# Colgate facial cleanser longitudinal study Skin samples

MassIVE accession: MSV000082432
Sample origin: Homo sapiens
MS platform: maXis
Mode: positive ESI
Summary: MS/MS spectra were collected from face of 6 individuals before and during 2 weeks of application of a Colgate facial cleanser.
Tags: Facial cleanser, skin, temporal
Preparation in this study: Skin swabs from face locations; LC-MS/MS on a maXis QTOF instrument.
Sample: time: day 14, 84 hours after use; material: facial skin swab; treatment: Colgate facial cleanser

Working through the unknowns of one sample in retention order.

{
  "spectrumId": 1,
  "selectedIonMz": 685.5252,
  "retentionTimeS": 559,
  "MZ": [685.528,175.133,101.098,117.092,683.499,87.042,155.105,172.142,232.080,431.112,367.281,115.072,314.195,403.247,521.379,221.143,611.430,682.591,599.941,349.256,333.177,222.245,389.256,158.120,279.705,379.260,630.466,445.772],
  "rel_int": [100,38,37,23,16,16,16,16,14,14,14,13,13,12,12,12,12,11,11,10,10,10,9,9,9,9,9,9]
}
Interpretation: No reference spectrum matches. No formula scored well. Small ions: 117.092 C6H13O2+.

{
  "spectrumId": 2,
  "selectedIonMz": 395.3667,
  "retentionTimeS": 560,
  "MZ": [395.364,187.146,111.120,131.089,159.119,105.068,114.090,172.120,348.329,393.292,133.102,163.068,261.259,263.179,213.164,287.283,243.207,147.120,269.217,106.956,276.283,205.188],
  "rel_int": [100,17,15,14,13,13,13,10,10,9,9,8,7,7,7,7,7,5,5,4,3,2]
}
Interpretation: Best ion formula, uncertain: C29H47+. A better scan would help confirm this.

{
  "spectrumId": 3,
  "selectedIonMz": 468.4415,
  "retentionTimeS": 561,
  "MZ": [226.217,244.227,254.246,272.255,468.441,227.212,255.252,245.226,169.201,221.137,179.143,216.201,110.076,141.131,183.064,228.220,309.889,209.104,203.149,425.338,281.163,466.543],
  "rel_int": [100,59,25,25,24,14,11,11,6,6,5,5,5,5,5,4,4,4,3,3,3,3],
  "ann": ["C14H28NO+","C14H30NO2+","C16H32NO+","","C29H58NO3+ (precursor)","","","C18H29+","","","C12H19O+","","","","","","","","","","",""]
}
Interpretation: C29H58NO3+; most likely C29H57NO3 as [M+H]+. No structure assigned. Class: Fatty Acyls. A better scan would help confirm this.

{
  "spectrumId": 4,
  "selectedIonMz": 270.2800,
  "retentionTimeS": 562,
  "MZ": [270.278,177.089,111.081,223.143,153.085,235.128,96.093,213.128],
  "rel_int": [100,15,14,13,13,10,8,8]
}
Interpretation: Best ion formula, uncertain: C17H36NO+. A better scan would help confirm this.

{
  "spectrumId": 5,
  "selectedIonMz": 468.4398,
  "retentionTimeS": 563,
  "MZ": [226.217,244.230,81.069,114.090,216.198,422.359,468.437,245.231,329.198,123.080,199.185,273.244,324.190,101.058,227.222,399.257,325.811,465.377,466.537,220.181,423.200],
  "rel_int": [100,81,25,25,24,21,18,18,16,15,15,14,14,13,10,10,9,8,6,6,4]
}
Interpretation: Best ion formula, uncertain: C29H58NO3+.

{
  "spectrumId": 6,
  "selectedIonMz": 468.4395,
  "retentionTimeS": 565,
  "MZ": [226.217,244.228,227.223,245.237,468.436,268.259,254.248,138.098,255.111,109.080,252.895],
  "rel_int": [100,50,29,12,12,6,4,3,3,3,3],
  "ann": ["C14H28NO+","C14H30NO2+","","","C29H58NO3+ (precursor)","","","","","",""]
}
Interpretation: Best ion formula, uncertain: C29H58NO3+. A better scan would help confirm this.

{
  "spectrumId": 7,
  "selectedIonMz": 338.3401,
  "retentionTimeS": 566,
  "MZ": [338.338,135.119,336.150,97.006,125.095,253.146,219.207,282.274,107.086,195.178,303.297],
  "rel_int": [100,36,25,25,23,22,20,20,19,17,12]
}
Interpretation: The ion is C22H44NO+. A better scan would help confirm this.

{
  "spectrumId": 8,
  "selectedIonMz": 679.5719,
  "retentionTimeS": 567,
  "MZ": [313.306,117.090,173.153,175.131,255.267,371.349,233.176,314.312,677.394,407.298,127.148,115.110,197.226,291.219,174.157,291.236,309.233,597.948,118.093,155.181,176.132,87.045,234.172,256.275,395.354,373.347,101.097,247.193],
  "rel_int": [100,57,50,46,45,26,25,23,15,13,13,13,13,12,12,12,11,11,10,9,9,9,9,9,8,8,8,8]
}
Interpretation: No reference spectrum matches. No formula scored well. Small ions: 155.181 C11H23+, 127.148 C9H19+, 101.097 C6H13O+, 87.045 C4H7O2+.

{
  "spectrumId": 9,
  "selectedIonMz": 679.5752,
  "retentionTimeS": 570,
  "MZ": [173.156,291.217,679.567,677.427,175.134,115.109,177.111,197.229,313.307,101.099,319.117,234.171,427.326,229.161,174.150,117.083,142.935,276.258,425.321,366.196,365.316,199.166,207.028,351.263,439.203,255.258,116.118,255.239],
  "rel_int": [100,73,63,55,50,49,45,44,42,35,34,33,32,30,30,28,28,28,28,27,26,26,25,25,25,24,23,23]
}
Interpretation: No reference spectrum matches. No formula scored well. Small ions: 116.118 C5H14N3+.

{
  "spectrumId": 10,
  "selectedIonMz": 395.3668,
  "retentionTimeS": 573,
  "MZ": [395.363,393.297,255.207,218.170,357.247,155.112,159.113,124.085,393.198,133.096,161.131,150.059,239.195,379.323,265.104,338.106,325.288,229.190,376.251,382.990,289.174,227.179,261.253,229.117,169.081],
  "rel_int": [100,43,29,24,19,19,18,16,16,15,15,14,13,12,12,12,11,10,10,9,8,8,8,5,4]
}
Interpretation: Best ion formula, uncertain: C29H47+. A better scan would help confirm this. Much of the strong signal is not assigned to this ion.

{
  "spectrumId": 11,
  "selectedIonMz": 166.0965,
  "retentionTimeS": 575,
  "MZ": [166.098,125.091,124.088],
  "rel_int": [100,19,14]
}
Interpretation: Best ion formula, uncertain: C8H12N3O+. A better scan would help confirm this.

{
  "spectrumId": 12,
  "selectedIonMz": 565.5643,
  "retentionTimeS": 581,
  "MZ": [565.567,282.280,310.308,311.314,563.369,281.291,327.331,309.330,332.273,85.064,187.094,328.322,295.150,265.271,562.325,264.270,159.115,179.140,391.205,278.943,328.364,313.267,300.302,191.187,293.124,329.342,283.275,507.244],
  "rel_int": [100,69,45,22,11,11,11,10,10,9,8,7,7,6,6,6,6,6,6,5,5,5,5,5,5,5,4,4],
  "ann": ["C36H73N2O2+ (precursor)","C18H36NO+","C20H40NO+","","","","","","","C5H9O+","","C20H42NO2+","","","","C18H34N+","","","","","","","","","","C21H45O2+","C17H35N2O+",""]
}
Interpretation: Best ion formula, uncertain: C36H73N2O2+.
Candidates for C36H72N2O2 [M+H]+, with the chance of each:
  N-[2-(hexadecanoylamino)ethyl]octadecanamide, CCCCCCCCCCCCCCCCCC(=O)NCCNC(=O)CCCCCCCCCCCCCCC, p=0.21
  N-[4-(hexadecanoylamino)butyl]hexadecanamide, CCCCCCCCCCCCCCCC(=O)NCCCCNC(=O)CCCCCCCCCCCCCCC, p=0.09
  none of these, p=0.70

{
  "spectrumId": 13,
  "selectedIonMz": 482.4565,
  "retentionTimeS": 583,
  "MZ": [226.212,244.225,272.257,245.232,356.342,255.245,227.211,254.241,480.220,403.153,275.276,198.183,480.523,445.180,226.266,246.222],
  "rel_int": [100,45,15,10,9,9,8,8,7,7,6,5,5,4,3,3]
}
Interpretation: The ion is C30H60NO3+. A better scan would help confirm this. Much of the strong signal is not assigned to this ion.

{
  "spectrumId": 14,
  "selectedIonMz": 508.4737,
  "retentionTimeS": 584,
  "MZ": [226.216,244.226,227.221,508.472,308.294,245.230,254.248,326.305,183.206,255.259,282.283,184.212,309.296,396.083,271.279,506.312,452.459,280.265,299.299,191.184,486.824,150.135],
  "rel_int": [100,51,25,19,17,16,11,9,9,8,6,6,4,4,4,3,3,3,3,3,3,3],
  "ann": ["C14H28NO+","C14H30NO2+","","C32H62NO3+ (precursor)","C20H38NO+","","C16H32NO+","C20H40NO2+","","","","","","","","","","","","","",""]
}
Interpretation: Probably Cer 32:2;O2, C32H61NO3, as [M+H]+.

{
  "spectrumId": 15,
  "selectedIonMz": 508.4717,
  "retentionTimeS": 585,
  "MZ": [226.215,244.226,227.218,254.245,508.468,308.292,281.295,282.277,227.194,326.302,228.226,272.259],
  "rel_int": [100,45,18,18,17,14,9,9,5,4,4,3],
  "ann": ["C14H28NO+","C14H30NO2+","","","C32H62NO3+ (precursor)","C20H38NO+","","C18H36NO+","","C20H40NO2+","",""]
}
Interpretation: Probably Cer 32:2;O2, C32H61NO3, as [M+H]+.

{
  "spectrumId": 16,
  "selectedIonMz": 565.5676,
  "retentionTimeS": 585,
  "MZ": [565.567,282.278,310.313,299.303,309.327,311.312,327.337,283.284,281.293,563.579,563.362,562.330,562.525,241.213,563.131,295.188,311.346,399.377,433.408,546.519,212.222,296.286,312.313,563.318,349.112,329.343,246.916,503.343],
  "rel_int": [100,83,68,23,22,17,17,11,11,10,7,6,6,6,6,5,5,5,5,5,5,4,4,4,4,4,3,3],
  "ann": ["C36H73N2O2+ (precursor)","C18H36NO+","","C18H39N2O+","C20H41N2+","","C20H43N2O+","","C18H37N2+","","","","","","","","","","","","","","","","","","",""]
}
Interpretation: [M+H]+ of C36H72N2O2; probably N-[2-(hexadecanoylamino)ethyl]octadecanamide, CCCCCCCCCCCCCCCCCC(=O)NCCNC(=O)CCCCCCCCCCCCCCC or a near isomer. Class: Fatty Acyls. A better scan would help confirm this.
Candidates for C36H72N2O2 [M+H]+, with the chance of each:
  N-[2-(hexadecanoylamino)ethyl]octadecanamide, CCCCCCCCCCCCCCCCCC(=O)NCCNC(=O)CCCCCCCCCCCCCCC, p=0.74
  none of these, p=0.26

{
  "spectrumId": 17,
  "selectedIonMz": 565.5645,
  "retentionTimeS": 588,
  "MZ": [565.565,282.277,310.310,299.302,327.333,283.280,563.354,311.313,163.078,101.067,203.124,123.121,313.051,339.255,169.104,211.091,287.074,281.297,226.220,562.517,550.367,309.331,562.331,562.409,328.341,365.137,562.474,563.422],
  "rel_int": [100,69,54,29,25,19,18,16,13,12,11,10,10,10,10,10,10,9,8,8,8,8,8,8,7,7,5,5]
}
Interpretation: The ion is C36H73N2O2+. A better scan would help confirm this.

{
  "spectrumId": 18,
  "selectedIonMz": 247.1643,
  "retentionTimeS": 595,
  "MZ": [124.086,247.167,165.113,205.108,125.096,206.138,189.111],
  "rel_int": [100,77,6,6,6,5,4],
  "ann": ["C6H10N3+","C12H19N6+ (precursor)","C8H13N4+","","","C10H16N5+",""]
}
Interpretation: Best ion formula, uncertain: C12H19N6+.

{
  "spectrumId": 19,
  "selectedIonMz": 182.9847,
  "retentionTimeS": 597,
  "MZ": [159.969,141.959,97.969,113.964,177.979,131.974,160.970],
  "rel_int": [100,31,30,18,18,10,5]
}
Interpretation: Reads as inorganic or metal-containing ion.
